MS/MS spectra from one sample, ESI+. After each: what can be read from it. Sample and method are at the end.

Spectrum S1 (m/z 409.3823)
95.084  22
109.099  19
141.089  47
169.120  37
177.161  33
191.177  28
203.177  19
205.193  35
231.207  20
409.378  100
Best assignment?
Composition C30H49+; not identified further. A better scan would help confirm this. Much of the strong signal is not assigned to this ion. tR 19.3 min.

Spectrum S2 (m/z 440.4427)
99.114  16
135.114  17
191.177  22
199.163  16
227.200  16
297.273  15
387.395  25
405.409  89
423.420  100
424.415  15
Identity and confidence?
Probably FA 28:1, C28H54O2, as [M+NH4]+. tR 19.5 min.
Peak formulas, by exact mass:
  227.200: C14H27O2+
  387.395: C28H51+
  405.409: C28H53O+
  423.420: C28H55O2+
  424.415: C27H54NO2+

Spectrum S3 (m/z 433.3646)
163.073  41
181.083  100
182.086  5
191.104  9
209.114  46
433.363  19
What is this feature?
Formula candidates: C23H49N2O5+, score 0.60. tR 19.6 min.

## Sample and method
Organism: Euphorbia milii
Instrument: Maxis II q-TOF
Preparation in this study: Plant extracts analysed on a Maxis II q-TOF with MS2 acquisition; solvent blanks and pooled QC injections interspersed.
Study design: Untargeted LC-MS/MS profiling of various Euphorbia species and plant parts (stems, trunks, pools) with QC and solvent blank runs. The design compares species, with no intervention.
Study: Various plant parts
